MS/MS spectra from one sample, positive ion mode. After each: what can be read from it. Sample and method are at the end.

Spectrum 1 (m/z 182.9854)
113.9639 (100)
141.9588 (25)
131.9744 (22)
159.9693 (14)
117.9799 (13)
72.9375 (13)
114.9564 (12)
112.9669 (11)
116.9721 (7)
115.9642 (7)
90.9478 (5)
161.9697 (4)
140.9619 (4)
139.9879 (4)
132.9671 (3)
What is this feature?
Likely inorganic or metal-containing ion. Eluted at 223 s.

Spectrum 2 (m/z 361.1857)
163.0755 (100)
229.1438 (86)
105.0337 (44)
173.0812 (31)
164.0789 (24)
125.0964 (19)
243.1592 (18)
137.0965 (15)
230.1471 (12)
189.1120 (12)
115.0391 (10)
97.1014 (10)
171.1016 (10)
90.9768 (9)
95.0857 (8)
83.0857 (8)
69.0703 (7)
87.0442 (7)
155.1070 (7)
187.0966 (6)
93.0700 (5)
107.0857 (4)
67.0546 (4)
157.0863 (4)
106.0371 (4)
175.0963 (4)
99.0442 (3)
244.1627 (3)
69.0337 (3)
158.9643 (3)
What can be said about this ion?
Neutral losses: C5H8O4 to 229.1438. Fragments: 229.1438 C12H21O4+, 163.0755 C10H11O2+, 105.0337 C7H5O+. Best ion formula, uncertain: C17H29O8+. Eluted at 225 s.

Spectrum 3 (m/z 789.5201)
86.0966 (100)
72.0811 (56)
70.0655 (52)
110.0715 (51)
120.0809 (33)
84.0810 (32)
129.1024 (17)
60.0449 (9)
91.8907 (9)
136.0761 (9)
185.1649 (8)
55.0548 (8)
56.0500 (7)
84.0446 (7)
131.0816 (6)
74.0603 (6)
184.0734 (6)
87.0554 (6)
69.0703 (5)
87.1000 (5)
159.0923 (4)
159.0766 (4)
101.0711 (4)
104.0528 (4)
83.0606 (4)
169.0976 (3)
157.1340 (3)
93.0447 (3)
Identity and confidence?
Fragments with one fitting formula: 120.0809 C8H10N+, 110.0715 C5H8N3+, 86.0966 C5H12N+, 72.0811 C4H10N+, 70.0655 C4H8N+. Eluted at 235 s.

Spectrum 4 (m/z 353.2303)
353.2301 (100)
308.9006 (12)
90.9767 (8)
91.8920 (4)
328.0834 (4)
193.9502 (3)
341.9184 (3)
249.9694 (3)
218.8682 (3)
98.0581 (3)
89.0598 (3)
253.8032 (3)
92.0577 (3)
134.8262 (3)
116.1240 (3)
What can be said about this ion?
Best ion formula, uncertain: C18H34NaO5+. A better scan would help confirm this. Eluted at 236 s.

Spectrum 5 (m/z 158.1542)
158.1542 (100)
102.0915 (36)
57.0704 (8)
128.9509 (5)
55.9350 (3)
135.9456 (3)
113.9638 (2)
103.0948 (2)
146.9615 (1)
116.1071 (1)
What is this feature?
Neutral losses: C4H8 to 102.0915. Ion formula C9H20NO+; adduct and structure open. A better scan would help confirm this. Eluted at 237 s.

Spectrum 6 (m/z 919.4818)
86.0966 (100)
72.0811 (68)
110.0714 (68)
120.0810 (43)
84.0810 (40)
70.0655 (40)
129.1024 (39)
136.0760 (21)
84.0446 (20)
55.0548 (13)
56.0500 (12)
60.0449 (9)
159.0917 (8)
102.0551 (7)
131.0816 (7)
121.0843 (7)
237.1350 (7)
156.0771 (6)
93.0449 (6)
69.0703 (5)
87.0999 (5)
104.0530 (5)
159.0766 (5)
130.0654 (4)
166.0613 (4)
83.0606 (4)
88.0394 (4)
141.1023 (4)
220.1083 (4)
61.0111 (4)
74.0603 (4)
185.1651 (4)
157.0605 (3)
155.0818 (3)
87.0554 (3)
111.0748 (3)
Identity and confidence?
C48H67N6O12+; most likely C24H33N3O6 as [2M+H]+. No structure assigned. Another ion of the same compound would help confirm this. Eluted at 238 s.

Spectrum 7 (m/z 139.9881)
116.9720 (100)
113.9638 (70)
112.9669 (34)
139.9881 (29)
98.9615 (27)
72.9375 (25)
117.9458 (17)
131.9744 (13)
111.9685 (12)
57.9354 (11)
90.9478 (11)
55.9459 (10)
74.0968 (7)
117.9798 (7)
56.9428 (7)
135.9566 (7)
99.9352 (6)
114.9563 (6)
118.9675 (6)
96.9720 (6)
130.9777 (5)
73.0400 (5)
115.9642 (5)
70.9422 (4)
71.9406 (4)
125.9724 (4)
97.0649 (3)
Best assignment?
Likely inorganic or metal-containing ion. Eluted at 239 s.

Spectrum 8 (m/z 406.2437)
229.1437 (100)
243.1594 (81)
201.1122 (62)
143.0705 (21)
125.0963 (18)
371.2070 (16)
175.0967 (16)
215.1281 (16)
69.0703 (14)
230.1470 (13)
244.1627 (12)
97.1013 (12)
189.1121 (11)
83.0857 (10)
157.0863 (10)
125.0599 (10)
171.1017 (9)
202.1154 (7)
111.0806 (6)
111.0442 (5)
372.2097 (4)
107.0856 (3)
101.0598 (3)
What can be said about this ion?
Neutral losses: H2O + NH3 to 371.2070. C19H36NO8+; most likely C19H32O8 as [M+NH4]+. No structure assigned. Eluted at 243 s.

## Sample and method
Source: Mus musculus
Acquired on: Q Exactive
Preparation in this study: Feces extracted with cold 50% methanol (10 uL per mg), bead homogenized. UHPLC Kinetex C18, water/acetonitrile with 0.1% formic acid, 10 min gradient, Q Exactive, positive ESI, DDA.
Method: C18 positive mode DDA Q Exactive
Material: serum
Dataset: Maternal Infant Mouse Antibiotics
